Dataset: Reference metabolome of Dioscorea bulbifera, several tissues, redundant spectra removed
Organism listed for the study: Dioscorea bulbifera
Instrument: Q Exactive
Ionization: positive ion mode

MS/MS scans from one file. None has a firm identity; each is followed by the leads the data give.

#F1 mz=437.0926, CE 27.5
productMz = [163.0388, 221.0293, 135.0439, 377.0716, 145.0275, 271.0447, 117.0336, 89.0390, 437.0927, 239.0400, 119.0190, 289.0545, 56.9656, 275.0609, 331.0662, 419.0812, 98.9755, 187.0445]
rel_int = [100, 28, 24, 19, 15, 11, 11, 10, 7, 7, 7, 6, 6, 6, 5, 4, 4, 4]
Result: Mass differences fit C2H4O2 to 377.0716. Ranked ion formulas (unconfirmed): C16H21O14+ (score 0.83, explains 83%); C17H17N4O10+ (score 0.15, explains 86%). Under C16H21O14+: fragment formulas: 419.0812 C16H19O13+, 377.0716 C14H17O12+, 331.0662 C13H15O10+, 289.0545 C11H13O9+, 275.0609 C7H15O11+, 271.0447 C11H11O8+, 239.0400 C7H11O9+, 221.0293 C7H9O8+, 187.0445 C4H11O8+, 163.0388 C9H7O3+, 145.0275 C9H5O2+, 135.0439 C8H7O2+, 117.0336 C8H5O+, 89.0390 C7H5+. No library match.

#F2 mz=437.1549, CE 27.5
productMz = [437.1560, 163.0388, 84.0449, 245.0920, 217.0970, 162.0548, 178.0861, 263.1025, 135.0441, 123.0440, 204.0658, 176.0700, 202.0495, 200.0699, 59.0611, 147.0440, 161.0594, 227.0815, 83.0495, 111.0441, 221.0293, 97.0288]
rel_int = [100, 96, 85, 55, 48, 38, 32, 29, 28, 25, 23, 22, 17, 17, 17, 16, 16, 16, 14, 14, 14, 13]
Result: Ranked ion formulas (unconfirmed): C20H25N2O9+ (score 0.83, explains 96%). Top candidate: [M+H]+ of C20H24N2O9. Under C20H25N2O9+: fragment formulas: 263.1025 C13H15N2O4+, 245.0920 C13H13N2O3+, 227.0815 C13H11N2O2+, 221.0293 C7H9O8+, 217.0970 C12H13N2O2+, 204.0658 C11H10NO3+, 202.0495 C11H8NO3+, 200.0699 C12H10NO2+, 178.0861 C10H12NO2+, 176.0700 C10H10NO2+, 163.0388 C9H7O3+, 162.0548 C9H8NO2+, 161.0594 C10H9O2+, 147.0440 C9H7O2+, 135.0441 C8H7O2+, 123.0440 C7H7O2+, 111.0441 C6H7O2+, 97.0288 C5H5O2+, 84.0449 C4H6NO+, 83.0495 C5H7O+, 59.0611 C2H7N2+. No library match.

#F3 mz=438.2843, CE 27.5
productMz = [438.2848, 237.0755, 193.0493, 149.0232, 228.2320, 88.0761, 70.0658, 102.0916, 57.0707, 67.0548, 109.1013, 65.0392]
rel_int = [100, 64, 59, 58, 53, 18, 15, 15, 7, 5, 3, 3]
ion = ["C24H40NO6+ (precursor)", "C12H13O5+", "C10H9O4+", "C8H5O3+", "C14H30NO+", "C4H10NO+", "C4H8N+", "C5H12NO+", "C4H9+", "C5H7+", "C8H13+", "C5H5+"]
Result: Tentative composition C24H40NO6+. (p = 0.60)

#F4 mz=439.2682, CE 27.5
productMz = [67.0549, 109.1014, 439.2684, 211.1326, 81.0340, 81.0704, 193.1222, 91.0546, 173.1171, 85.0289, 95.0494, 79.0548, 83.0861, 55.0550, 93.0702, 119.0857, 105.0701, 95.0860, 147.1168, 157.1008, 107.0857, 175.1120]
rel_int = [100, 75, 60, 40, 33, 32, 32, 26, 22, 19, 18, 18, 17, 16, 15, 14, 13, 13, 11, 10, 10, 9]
ion = ["C5H7+", "C8H13+", "C24H39O7+ (precursor)", "C12H19O3+", "C5H5O+", "C6H9+", "C12H17O2+", "C7H7+", "C9H17O3+", "C4H5O2+", "C6H7O+", "C6H7+", "C6H11+", "C4H7+", "C7H9+", "C9H11+", "C8H9+", "C7H11+", "C11H15+", "C12H13+", "C8H11+", "C12H15O+"]
Result: C24H39O7+; most likely C24H38O7 as [M+H]+. No structure assigned. (p = 0.75)

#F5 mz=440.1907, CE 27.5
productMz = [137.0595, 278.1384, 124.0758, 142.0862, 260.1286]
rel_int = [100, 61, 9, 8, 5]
ion = ["C8H9O2+", "C15H20NO4+", "C7H10NO+", "C7H12NO2+", "C15H18NO3+"]
Result: Tentative composition C21H30NO9+. (p = 0.78)

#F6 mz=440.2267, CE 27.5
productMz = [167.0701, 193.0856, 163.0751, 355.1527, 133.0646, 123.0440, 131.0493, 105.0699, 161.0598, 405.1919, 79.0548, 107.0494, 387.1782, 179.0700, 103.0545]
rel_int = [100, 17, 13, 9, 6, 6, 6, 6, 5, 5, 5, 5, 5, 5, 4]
ion = ["C9H11O3+", "C11H13O3+", "C10H11O2+", "C21H23O5+ (loss of CH11NO3)", "C9H9O+", "C7H7O2+", "C9H7O+", "C8H9+", "C10H9O2+", "C22H29O7+ (loss of H2O + NH3)", "C6H7+", "C7H7O+", "", "C10H11O3+", "C8H7+"]
Result: [M+NH4]+ of C22H30O8; best candidate, uncertain: 5,5'-Dimethoxysecoisolariciresinol, COc1cc(CC(CO)C(CO)Cc2cc(OC)c(O)c(OC)c2)cc(OC)c1O. Class: Dibenzylbutane lignans. (p = 0.53).
Structure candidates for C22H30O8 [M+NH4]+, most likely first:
  5,5'-Dimethoxysecoisolariciresinol, COc1cc(CC(CO)C(CO)Cc2cc(OC)c(O)c(OC)c2)cc(OC)c1O, p=0.53
  other, p=0.47

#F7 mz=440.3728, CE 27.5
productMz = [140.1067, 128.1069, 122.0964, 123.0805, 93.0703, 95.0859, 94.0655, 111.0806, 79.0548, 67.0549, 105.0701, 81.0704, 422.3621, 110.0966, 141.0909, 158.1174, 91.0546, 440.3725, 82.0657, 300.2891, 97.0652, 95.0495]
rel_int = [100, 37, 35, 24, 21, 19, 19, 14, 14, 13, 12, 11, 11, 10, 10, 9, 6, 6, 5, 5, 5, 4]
ion = ["C8H14NO+", "C7H14NO+", "C8H12N+", "C8H11O+", "C7H9+", "C7H11+", "C6H8N+", "C7H11O+", "C6H7+", "C5H7+", "C8H9+", "C6H9+", "C26H48NO3+ (loss of H2O)", "C7H12N+", "C8H13O2+", "C8H16NO2+", "C7H7+", "C26H50NO4+ (precursor)", "C5H8N+", "C18H38NO2+", "C6H9O+", "C6H7O+"]
Result: Tentative composition C26H50NO4+. (p = 0.83)

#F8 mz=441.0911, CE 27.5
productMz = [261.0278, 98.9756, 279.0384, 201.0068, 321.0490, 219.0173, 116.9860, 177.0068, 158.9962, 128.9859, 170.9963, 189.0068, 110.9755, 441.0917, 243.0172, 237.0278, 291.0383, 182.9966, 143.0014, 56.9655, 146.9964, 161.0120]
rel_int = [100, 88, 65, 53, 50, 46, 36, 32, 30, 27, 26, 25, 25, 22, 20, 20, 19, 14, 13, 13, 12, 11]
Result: Reads as metal adduct ion. (p = 0.61)

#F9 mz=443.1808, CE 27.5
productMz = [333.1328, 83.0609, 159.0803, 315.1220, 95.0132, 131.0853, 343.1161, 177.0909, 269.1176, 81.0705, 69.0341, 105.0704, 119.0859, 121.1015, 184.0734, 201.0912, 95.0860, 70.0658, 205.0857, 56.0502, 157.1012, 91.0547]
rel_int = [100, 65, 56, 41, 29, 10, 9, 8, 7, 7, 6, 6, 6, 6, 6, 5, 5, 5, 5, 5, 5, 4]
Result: Ranked ion formulas (unconfirmed): C23H27N2O7+ (score 0.68, explains 94%). Top candidate: [M+H]+ of C23H26N2O7. Under C23H27N2O7+: peaks explained: 343.1161 C19H19O6+, 333.1328 C18H21O6+, 315.1220 C18H19O5+, 269.1176 C17H17O3+, 205.0857 C12H13O3+, 201.0912 C13H13O2+, 177.0909 C11H13O2+, 159.0803 C11H11O+, 157.1012 C12H13+, 131.0853 C10H11+, 121.1015 C9H13+, 119.0859 C9H11+, 105.0704 C8H9+, 95.0860 C7H11+, 95.0132 C5H3O2+, 91.0547 C7H7+, 83.0609 C4H7N2+, 81.0705 C6H9+, 70.0658 C4H8N+, 69.0341 C4H5O+, 56.0502 C3H6N+. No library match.

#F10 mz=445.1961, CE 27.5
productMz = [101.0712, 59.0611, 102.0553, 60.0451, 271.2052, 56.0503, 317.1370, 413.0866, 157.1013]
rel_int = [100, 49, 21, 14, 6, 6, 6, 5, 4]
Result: Low-mass fragments fit 102.0553 C4H8NO2+, 101.0712 C4H9N2O+. Formula: undetermined. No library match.

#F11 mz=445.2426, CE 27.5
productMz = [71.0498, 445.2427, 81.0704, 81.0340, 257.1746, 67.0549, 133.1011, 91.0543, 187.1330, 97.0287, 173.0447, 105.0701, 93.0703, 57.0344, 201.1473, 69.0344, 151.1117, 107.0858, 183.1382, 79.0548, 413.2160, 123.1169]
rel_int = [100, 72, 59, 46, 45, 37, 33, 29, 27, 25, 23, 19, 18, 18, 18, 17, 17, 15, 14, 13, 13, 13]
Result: Mass differences fit CH4O to 413.2160. Low-mass fragments fit 151.1117 C10H15O+, 133.1011 C10H13+, 123.1169 C9H15+, 107.0858 C8H11+, 105.0701 C8H9+, 97.0287 C5H5O2+, 93.0703 C7H9+, 91.0543 C7H7+, 81.0704 C6H9+, 81.0340 C5H5O+, 79.0548 C6H7+. Often a marker: 91.0543 (benzyl or tropylium); isomers are possible. Formula: undetermined. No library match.

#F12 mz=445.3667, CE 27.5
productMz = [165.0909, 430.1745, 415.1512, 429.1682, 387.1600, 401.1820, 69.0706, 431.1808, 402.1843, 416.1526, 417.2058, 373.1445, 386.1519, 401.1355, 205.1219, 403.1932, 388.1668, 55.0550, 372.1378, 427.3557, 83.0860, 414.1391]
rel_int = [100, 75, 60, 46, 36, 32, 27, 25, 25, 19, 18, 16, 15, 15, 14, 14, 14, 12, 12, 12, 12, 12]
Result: Tentative composition C29H49O3+.

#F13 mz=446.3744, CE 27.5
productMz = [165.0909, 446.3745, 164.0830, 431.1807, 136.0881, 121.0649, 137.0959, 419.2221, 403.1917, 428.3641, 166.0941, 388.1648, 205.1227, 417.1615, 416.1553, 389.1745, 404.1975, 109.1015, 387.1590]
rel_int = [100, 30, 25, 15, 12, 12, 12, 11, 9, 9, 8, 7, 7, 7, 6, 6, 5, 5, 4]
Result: Ranked ion formulas (unconfirmed): C27H48N3O2+ (score 0.65, explains 54%). Top candidate: [M+H]+ of C27H47N3O2. Under C27H48N3O2+: fragments: 428.3641 C27H46N3O+, 205.1227 C13H17O2+, 165.0909 C10H13O2+, 137.0959 C9H13O+, 121.0649 C8H9O+, 109.1015 C8H13+. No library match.

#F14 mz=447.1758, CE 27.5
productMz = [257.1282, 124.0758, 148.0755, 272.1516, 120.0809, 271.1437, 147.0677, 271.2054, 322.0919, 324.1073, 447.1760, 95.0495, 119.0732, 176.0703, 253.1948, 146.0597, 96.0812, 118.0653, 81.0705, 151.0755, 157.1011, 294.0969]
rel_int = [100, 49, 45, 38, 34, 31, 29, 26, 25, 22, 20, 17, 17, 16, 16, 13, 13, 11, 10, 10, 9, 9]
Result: Mass differences fit C6H8O6 to 271.1437. Ranked ion formulas (unconfirmed): C22H27N2O8+ (score 0.79, explains 100%); C23H31N2O3S2+ (score 0.09, explains 100%). Top candidate: [M+H]+ of C22H26N2O8. Under C22H27N2O8+: main product ions: 324.1073 C15H18NO7+, 322.0919 C15H16NO7+, 294.0969 C14H16NO6+, 271.2054 C19H27O+, 271.1437 C16H19N2O2+, 257.1282 C15H17N2O2+, 253.1948 C19H25+, 176.0703 C10H10NO2+, 157.1011 C12H13+, 151.0755 C9H11O2+, 148.0755 C9H10NO+, 146.0597 C9H8NO+, 124.0758 C7H10NO+, 120.0809 C8H10N+, 118.0653 C8H8N+, 96.0812 C6H10N+, 95.0495 C6H7O+, 81.0705 C6H9+. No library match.

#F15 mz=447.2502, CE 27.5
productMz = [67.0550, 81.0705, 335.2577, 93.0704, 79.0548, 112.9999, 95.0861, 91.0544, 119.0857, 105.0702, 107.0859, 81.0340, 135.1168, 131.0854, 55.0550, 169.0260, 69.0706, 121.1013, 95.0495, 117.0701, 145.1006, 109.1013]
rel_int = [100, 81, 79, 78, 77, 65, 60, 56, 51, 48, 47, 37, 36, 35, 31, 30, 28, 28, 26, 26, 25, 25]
ion = ["C5H7+", "C6H9+", "C21H35O3+", "C7H9+", "C6H7+", "CH6O4P+", "C7H11+", "C7H7+", "C9H11+", "C8H9+", "C8H11+", "C5H5O+", "C10H15+", "C10H11+", "C4H7+", "C4H10O5P+", "C5H9+", "C9H13+", "C6H7O+", "C9H9+", "C11H13+", "C8H13+"]
Result: Tentative composition C22H40O7P+. (p = 0.54).
Structure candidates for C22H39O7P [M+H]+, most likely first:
  CCC=CCC=CCC=CCCCCCCCC(=O)OCC(O)COP(=O)(O)OC (in silico), p=0.17
  other, p=0.83
